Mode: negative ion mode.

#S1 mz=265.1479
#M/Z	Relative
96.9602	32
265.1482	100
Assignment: Candidate ion formulas, none certain: C12H25O4S- (49% of fragment height).

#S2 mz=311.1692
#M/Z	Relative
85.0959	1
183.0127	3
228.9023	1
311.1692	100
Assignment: Likely C11-LAS, CCCCCCC(CCCC)c1ccc(S(=O)(=O)O)cc1 or a close isomer (C17H28O3S, [M-H]-). Likely class: Benzene and substituted derivatives. (p = 0.73).
Assigned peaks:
183.0127: C8H7O3S-
311.1692: C17H27O3S- precursor
Ranked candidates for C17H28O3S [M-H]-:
C11-LAS, CCCCCCC(CCCC)c1ccc(S(=O)(=O)O)cc1 (24%)
4-undecan-3-ylbenzenesulfonic acid, CCCCCCCCC(CC)c1ccc(S(=O)(=O)O)cc1 (11%)
4-undecylbenzenesulfonic acid, CCCCCCCCCCCc1ccc(S(=O)(=O)O)cc1 (4%)
none of these (61%)

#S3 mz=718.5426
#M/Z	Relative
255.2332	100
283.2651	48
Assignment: Likely formula C39H78NO8P ([M-H]-, ion C39H77NO8P-). Likely class: Glycerophospholipids. (p = 0.89).
Assigned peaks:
255.2332: C16H31O2-
283.2651: C18H35O2-

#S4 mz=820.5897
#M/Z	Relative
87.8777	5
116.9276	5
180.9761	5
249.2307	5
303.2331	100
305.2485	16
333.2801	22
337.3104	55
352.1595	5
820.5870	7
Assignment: Likely formula C47H84NO8P ([M-H]-, ion C47H83NO8P-). Likely class: Glycerophospholipids. (p = 0.89).
Assigned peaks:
303.2331: C20H31O2-
305.2485: C20H33O2-
333.2801: C22H37O2-
337.3104: C22H41O2-
820.5870: C47H83NO8P- precursor

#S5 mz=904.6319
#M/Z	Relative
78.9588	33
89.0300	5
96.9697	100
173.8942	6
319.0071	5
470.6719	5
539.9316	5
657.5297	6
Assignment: Tentative composition C48H91NO12P-. (p = 0.79).
Assigned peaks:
78.9588: O3P-
96.9697: H2O4P-
319.0071: C7H12O12P-
657.5297: C38H73O8-
Ranked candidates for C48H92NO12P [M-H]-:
CCCCCCCCCCCCCC(=O)OC(CCCCCCCCCCC)CC(=O)NC(C=O)C(OC(=O)CCCCCCCCCCCCC)C(OP(=O)(O)O)C(O)CO (11%)
none of these (89%)

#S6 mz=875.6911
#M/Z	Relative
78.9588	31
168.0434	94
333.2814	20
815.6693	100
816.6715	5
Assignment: Tentative composition C48H96N2O9P-. Likely class: Sphingolipids. (p = 0.85).
Assigned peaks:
78.9588: O3P-
168.0434: C4H11NO4P-
333.2814: C22H37O2-

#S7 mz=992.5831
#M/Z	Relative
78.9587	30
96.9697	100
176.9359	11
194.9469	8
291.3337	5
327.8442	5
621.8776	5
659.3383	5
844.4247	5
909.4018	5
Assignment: Tentatively CC(=O)NC1C(OP(=O)(O)OP(=O)(O)OCC=C(C)CCC=C(C)CCC=C(C)CCC=C(C)CCC=C(C)CCC=C(C)CCC=C(C)CCC=C(C)CCC=C(C)C)OC(CO)C(O)C1O (C53H89NO12P2, [M-H]-). (p = 0.64).
Assigned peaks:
78.9587: O3P-
96.9697: H2O4P-
659.3383: C36H52O9P-
Ranked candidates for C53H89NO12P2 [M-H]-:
CC(=O)NC1C(OP(=O)(O)OP(=O)(O)OCC=C(C)CCC=C(C)CCC=C(C)CCC=C(C)CCC=C(C)CCC=C(C)CCC=C(C)CCC=C(C)CCC=C(C)C)OC(CO)C(O)C1O (64%)
none of these (36%)

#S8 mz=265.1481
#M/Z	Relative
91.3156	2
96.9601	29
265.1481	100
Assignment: Tentative composition C12H25O4S-. Likely class: Organic sulfuric acids and derivatives. This scan alone may not settle the call. (p = 0.68).
Assigned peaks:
96.9601: HO4S-
265.1481: C12H25O4S- precursor
Ranked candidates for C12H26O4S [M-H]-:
Dodecyl sulfate, CCCCCCCCCCCCOS(=O)(=O)O (29%)
none of these (71%)

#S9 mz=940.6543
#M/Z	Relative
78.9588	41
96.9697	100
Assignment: Probably PI-Cer 42:0;O5, C48H96NO14P, as [M-H]-. (p = 0.72).
Assigned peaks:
78.9588: O3P-
96.9697: H2O4P-

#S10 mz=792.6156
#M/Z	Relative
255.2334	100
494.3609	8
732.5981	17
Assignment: Tentatively the lipid PC O-34:0 (C42H86NO7P, [M+HCOO]-). (p = 0.67).
Assigned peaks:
255.2334: C16H31O2-
494.3609: C25H53NO6P-

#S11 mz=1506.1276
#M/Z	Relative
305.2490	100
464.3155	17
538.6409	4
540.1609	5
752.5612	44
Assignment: Tentative composition C86H159N2O14P2-. Likely class: Glycerophospholipids. Another ion of the same compound would help confirm this. (p = 0.89).
Assigned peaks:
305.2490: C20H33O2-

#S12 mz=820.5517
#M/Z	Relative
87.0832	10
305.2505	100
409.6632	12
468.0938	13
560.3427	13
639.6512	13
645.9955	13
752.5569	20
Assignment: Likely formula C46H80NO9P ([M-H]-, ion C46H79NO9P-). (p = 0.72).
Ranked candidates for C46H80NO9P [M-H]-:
CCC=CCC=CCC=CCCCCCCCCCC(=O)OCC(COP(=O)(O)OCCNC(=O)CCCCCCCC=CCC=CCCCCC)OC(=O)CC (16%)
CCCCCC=CCC=CCC=CCCCCCCC(=O)OCC(COP(=O)(O)OCCNC(=O)CCCCCCCC=CCC=CCCCCC)OC(=O)CC (7%)
none of these (77%)

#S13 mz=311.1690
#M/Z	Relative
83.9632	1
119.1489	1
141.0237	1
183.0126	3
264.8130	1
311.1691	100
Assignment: [M-H]- of C17H28O3S; a weak lead is C11-LAS, CCCCCCC(CCCC)c1ccc(S(=O)(=O)O)cc1 or something close to it. (p = 0.53).
Assigned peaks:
183.0126: C8H7O3S-
311.1691: C17H27O3S- precursor
Ranked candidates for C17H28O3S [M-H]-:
C11-LAS, CCCCCCC(CCCC)c1ccc(S(=O)(=O)O)cc1 (24%)
4-undecan-3-ylbenzenesulfonic acid, CCCCCCCCC(CC)c1ccc(S(=O)(=O)O)cc1 (5%)
none of these (71%)

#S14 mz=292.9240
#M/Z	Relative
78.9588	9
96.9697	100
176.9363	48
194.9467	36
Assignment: Reads as inorganic or metal-containing ion. (p = 0.80).

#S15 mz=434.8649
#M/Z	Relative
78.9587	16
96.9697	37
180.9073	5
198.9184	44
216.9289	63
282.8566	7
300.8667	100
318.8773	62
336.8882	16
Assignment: Reads as inorganic or metal-containing ion. (p = 0.80).

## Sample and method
Organism or sample type: Homo sapiens
Instrument: Thermo Q Exactive Orbitrap
Preparation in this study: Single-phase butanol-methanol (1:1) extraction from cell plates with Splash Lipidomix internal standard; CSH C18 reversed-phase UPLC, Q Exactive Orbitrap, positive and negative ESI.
Material: LNCaP AI cells
Strain: LNCaP AI
Method: negative polarity, reversed-phase C18
Extract: butanol-methanol (1:1)
Sample: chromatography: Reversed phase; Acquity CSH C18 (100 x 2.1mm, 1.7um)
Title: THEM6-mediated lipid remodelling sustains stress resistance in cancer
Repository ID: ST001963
